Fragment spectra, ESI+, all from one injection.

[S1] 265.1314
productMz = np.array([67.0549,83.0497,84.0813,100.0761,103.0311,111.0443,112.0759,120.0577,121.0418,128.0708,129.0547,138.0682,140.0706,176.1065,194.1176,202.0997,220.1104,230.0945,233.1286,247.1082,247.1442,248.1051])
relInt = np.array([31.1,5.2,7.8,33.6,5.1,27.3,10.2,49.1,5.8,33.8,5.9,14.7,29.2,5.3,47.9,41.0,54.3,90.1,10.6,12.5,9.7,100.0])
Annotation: Ranked ion formulas (unconfirmed): C10H22N2O4P+ 0.35; C12H22KN2O2+ 0.21; C15H18N2NaO+ 0.09. Mass differences fit NH3 to 248.1051, H2O + NH3 to 230.0945, CH3NO to 220.1104. Small ions: 140.0706 C7H10NO2+, 129.0547 C6H9O3+, 128.0708 C6H10NO2+, 112.0759 C6H10NO+, 100.0761 C5H10NO+, 84.0813 C5H10N+, 83.0497 C5H7O+, 67.0549 C5H7+. It comes off at 2.1 min.

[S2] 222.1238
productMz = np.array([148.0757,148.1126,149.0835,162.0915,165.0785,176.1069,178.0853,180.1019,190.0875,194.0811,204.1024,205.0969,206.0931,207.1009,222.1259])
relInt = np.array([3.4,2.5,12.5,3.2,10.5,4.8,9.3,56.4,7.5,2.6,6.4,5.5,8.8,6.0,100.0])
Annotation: Small ions: 162.0915 C10H12NO+, 148.0757 C9H10NO+. It comes off at 2.1 min.

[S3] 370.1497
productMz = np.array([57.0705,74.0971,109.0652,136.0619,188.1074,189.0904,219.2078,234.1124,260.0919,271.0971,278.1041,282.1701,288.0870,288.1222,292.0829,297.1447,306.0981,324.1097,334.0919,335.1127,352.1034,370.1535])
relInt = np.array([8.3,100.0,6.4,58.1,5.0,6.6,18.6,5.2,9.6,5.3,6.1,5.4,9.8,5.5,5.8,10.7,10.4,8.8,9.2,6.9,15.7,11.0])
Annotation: Best ion formula, uncertain: C17H24NO8+. This spectrum alone may not be enough to confirm it. Confidence 0.64. It comes off at 2.1 min.
Assigned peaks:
  370.1535 = C17H24NO8+ (precursor)
  335.1127 = C17H19O7+ loss of H2O + NH3
  324.1097 = C15H18NO7+ loss of C2H6O
  306.0981 = C15H16NO6+ loss of C2H8O2
  292.0829 = C14H14NO6+ loss of C3H10O2
  288.0870 = C15H14NO5+ loss of C2H10O3
  282.1701 = C15H24NO4+ loss of C2O4
  278.1041 = C14H16NO5+ loss of C3H8O3
  271.0971 = C16H15O4+ loss of CH9NO4
  260.0919 = C14H14NO4+
  234.1124 = C13H16NO3+
  188.1074 = C12H14NO+
  109.0652 = C7H9O+
  74.0971 = C4H12N+
  57.0705 = C4H9+

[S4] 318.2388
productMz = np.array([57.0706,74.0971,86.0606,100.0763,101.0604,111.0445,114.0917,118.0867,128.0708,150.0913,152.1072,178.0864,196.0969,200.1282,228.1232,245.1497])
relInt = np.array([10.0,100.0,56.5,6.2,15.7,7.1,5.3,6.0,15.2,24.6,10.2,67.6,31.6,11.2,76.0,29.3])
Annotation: Best ion formula, uncertain: C15H32N3O4+. Confidence 0.54. It comes off at 2.1 min.
Assigned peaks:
  245.1497 = C11H21N2O4+ loss of C4H11N
  200.1282 = C10H18NO3+
  152.1072 = C9H14NO+
  150.0913 = C9H12NO+
  128.0708 = C6H10NO2+
  118.0867 = C5H12NO2+
  114.0917 = C6H12NO+
  111.0445 = C6H7O2+
  101.0604 = C5H9O2+
  100.0763 = C5H10NO+
  86.0606 = C4H8NO+
  74.0971 = C4H12N+
  57.0706 = C4H9+

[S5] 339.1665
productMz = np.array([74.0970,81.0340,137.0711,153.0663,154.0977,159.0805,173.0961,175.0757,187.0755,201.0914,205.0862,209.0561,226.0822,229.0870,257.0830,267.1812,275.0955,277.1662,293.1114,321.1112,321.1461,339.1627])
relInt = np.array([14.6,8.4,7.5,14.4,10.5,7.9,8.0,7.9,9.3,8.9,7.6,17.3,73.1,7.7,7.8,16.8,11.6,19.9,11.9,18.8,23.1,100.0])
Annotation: Small ions: 159.0805 C11H11O+, 154.0977 C7H12N3O+, 153.0663 C7H9N2O2+, 137.0711 C7H9N2O+, 81.0340 C5H5O+, 74.0970 C4H12N+. It comes off at 2.1 min.

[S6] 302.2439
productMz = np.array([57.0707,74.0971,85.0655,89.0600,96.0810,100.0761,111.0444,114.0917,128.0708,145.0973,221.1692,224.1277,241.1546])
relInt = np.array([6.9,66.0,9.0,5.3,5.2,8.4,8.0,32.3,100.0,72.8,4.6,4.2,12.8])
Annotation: Ranked ion formulas (unconfirmed): C15H32N3O3+ 0.57. Top candidate: [M+H]+ of C15H31N3O3. Assuming C15H32N3O3+: peaks explained: 145.0973 C6H13N2O2+, 128.0708 C6H10NO2+, 114.0917 C6H12NO+, 111.0444 C6H7O2+, 100.0761 C5H10NO+, 96.0810 C6H10N+, 85.0655 C5H9O+, 74.0971 C4H12N+, 57.0707 C4H9+. It comes off at 2.1 min.

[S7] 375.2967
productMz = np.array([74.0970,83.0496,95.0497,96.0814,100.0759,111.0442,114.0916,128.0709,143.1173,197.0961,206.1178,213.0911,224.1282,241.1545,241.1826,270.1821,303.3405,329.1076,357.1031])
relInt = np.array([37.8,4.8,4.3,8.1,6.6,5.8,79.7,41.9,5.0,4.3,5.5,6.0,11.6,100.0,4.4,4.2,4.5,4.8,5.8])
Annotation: Ion formula C18H39N4O4+; adduct and structure open. This ion alone may not settle the call. Confidence 0.94. It comes off at 2.2 min.
Assigned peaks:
  206.1178 = C12H16NO2+
  197.0961 = C14H13O+
  128.0709 = C6H10NO2+
  114.0916 = C6H12NO+
  111.0442 = C6H7O2+
  100.0759 = C5H10NO+
  96.0814 = C6H10N+
  95.0497 = C6H7O+
  83.0496 = C5H7O+
  74.0970 = C4H12N+

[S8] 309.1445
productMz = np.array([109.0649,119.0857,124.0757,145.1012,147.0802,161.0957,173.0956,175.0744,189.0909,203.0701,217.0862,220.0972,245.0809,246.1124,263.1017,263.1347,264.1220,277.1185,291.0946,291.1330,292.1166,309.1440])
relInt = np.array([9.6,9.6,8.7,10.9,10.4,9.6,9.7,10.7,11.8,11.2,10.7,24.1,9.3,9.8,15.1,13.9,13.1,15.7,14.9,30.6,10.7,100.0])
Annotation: Best ion formula, uncertain: C15H21N2O5+. A better scan would help confirm this. Confidence 0.82. It comes off at 2.2 min.
Assigned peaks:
  309.1440 = C15H21N2O5+ (precursor)
  277.1185 = C14H17N2O4+ loss of CH4O
  246.1124 = C14H16NO3+ loss of CH5NO2
  245.0809 = C14H13O4+ loss of CH8N2O
  220.0972 = C12H14NO3+ loss of C3H7NO2
  217.0862 = C13H13O3+ loss of C2H8N2O2
  203.0701 = C12H11O3+
  189.0909 = C12H13O2+
  161.0957 = C11H13O+
  147.0802 = C10H11O+
  145.1012 = C11H13+
  124.0757 = C7H10NO+
  119.0857 = C9H11+
  109.0649 = C7H9O+

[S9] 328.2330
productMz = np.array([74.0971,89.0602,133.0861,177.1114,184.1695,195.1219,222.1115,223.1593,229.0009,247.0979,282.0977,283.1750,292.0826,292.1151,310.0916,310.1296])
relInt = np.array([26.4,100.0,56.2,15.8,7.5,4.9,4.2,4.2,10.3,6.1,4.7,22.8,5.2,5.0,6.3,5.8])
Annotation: Best ion formula, uncertain: C14H34NO7+. A better scan would help confirm this. Confidence 0.76. It comes off at 2.2 min.
Assigned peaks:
  283.1750 = C12H27O7+ loss of C2H7N
  184.1695 = C11H22NO+
  133.0861 = C6H13O3+
  89.0602 = C4H9O2+

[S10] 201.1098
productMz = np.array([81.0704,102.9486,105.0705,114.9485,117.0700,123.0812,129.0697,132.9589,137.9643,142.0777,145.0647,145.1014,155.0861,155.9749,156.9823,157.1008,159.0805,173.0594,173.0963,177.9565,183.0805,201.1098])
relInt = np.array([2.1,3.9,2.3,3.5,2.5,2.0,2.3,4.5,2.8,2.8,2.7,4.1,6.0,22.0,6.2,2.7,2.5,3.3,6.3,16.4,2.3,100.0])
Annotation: Ion formula C8H18NaO4+; adduct and structure open. This ion alone may not settle the call. It comes off at 2.2 min.

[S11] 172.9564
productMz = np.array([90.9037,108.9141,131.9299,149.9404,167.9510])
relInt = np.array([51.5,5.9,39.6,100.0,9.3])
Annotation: Reads as inorganic or metal-containing ion. Confidence 0.80. It comes off at 2.3 min.

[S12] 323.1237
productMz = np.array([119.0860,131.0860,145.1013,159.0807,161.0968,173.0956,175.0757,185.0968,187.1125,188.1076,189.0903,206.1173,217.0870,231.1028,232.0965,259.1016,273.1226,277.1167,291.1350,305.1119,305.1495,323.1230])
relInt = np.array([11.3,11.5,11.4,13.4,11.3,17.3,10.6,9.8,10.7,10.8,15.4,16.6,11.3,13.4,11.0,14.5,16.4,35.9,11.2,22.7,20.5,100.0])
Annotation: Best ion formula, uncertain: C15H19N2O6+. A better scan would help confirm this. Confidence 0.82. It comes off at 2.3 min.
Assigned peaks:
  323.1230 = C15H19N2O6+ (precursor)
  231.1028 = C14H15O3+ loss of CH4N2O3
  217.0870 = C13H13O3+
  206.1173 = C12H16NO2+
  188.1076 = C12H14NO+
  187.1125 = C13H15O+
  185.0968 = C13H13O+
  175.0757 = C11H11O2+
  161.0968 = C11H13O+
  159.0807 = C11H11O+
  145.1013 = C11H13+
  131.0860 = C10H11+
  119.0860 = C9H11+

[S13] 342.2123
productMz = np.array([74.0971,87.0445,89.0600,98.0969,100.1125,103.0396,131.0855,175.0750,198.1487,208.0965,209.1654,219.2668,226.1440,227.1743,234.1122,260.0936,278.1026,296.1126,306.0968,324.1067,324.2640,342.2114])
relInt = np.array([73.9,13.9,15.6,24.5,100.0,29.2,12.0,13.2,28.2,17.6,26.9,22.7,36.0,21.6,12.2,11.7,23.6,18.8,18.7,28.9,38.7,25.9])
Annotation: Best ion formula, uncertain: C14H32NO8+. A better scan would help confirm this. Confidence 0.84. It comes off at 2.3 min.
Assigned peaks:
  342.2114 = C14H32NO8+ (precursor)
  226.1440 = C12H20NO3+
  198.1487 = C11H20NO2+
  175.0750 = C11H11O2+
  131.0855 = C10H11+
  103.0396 = C4H7O3+
  89.0600 = C4H9O2+
  87.0445 = C4H7O2+

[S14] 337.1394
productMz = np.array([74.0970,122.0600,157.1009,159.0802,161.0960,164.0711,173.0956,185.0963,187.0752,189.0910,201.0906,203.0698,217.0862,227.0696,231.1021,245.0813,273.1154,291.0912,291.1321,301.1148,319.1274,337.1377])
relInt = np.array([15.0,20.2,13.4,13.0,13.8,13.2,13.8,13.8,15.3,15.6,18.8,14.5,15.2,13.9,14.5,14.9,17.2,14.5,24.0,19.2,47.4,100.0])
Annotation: Small ions: 122.0600 C7H8NO+, 74.0970 C4H12N+. It comes off at 2.3 min.

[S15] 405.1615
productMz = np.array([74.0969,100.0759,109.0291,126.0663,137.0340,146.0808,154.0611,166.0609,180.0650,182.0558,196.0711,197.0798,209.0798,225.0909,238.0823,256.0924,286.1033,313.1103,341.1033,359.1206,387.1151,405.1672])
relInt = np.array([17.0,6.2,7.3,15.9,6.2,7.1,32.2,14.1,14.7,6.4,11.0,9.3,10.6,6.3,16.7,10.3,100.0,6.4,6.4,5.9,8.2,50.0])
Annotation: Small ions: 154.0611 C6H8N3O2+, 126.0663 C5H8N3O+, 109.0291 C6H5O2+, 100.0759 C5H10NO+, 74.0969 C4H12N+. It comes off at 2.3 min.

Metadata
Source given for the study: environmental samples
Acquired on: Q Exactive
Method: LC-MS/MS positive mode, Q Exactive
Material: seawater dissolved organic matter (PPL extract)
Setting: shipboard incubation experiment
Study: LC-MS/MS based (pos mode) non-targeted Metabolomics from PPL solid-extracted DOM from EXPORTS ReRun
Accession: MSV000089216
